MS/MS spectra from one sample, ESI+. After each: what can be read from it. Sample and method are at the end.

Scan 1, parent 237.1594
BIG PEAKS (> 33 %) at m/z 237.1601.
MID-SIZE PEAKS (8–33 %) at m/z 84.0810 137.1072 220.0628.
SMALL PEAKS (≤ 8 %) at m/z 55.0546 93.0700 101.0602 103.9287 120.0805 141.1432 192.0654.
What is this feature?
Tentative composition C13H21N2O2+. It comes off at 1.3 min.
Peaks:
- 55.0546: C4H7+
- 84.0810: C5H10N+
- 93.0700: C7H9+
- 101.0602: C5H9O2+
- 120.0805: C8H10N+
- 137.1072: C8H13N2+
- 237.1601: C13H21N2O2+ precursor

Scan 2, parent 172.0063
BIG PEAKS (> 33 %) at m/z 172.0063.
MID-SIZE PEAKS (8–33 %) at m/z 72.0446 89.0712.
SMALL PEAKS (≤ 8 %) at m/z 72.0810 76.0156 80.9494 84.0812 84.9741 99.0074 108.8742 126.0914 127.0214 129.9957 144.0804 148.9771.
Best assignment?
Mass differences fit C2H2O to 129.9957. Low-mass fragments fit 99.0074 C4H3O3+. No confident formula. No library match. It comes off at 1.4 min.

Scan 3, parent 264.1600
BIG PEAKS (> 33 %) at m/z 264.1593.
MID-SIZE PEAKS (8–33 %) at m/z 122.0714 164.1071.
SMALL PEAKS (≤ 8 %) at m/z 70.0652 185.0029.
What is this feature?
Tentative composition C15H22NO3+. A better scan would help confirm this. It comes off at 1.4 min.
Peaks:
- 70.0652: C4H8N+
- 164.1071: C10H14NO+
- 264.1593: C15H22NO3+ precursor

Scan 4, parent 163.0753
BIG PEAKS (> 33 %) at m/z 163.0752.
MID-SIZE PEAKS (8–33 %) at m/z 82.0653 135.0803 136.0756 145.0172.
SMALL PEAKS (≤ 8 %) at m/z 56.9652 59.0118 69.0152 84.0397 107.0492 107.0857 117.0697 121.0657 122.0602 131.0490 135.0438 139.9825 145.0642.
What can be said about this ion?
Composition C10H11O2+; not identified further. It comes off at 1.2 min.

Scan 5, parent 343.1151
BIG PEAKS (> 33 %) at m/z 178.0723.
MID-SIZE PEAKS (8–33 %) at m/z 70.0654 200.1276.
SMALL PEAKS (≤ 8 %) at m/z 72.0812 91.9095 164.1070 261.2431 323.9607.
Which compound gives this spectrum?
Low-mass fragments fit 164.1070 C10H14NO+, 70.0654 C4H8N+. Possible markers: 70.0654 (proline immonium). Ranked ion formulas (unconfirmed): C15H23N2O3S2+ (score 0.08, explains 77%). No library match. It comes off at 1.3 min.

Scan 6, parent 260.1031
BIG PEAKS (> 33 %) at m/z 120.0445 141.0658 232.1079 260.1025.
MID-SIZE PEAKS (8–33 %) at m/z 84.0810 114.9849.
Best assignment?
Mass differences fit CO to 232.1079. Ranked ion formulas (unconfirmed): C13H14N3O3+ (score 0.78, explains 91%). If right, neutral C13H13N3O3, [M+H]+. Under C13H14N3O3+: peaks explained: 232.1079 C12H14N3O2+, 141.0658 C6H9N2O2+, 120.0445 C7H6NO+, 84.0810 C5H10N+. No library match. It comes off at 1.4 min.

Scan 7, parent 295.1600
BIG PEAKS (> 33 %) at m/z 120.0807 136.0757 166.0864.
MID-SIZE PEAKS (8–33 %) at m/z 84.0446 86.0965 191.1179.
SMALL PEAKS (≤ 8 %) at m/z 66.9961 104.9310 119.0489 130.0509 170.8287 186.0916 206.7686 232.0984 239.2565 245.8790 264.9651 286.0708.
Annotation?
Low-mass fragments fit 136.0757 C8H10NO+, 120.0807 C8H10N+, 86.0965 C5H12N+, 84.0446 C4H6NO+. Possible markers: 136.0757 (tyrosine immonium), 120.0807 (phenylalanine immonium), 86.0965 (leucine or isoleucine immonium). No confident formula. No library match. It comes off at 1.4 min.

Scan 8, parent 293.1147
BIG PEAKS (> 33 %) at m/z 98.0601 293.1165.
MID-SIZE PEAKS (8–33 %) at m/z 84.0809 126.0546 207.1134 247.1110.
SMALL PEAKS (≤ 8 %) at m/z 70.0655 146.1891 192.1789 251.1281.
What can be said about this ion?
Tentative composition C11H21N2O5S+. It comes off at 1.3 min.
Peaks:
- 70.0655: C4H8N+
- 84.0809: C5H10N+
- 98.0601: C5H8NO+
- 126.0546: C6H8NO2+
- 207.1134: C11H15N2O2+
- 247.1110: C10H19N2O3S+
- 293.1165: C11H21N2O5S+ precursor

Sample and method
Organism: Mus musculus
Instrument: Q Exactive
This injection: latitude and longitude as deposited: 40.10 N, 107.25 W; strain: C57BL/6N; treatment: vehicle (borate-buffered saline); time: day 48; material: feces; method: C18 reverse phase, positive mode, Q Exactive; social defeat: SHC; setting: chronic disruption of rhythms
Study: ONR Primary - Stool
Repository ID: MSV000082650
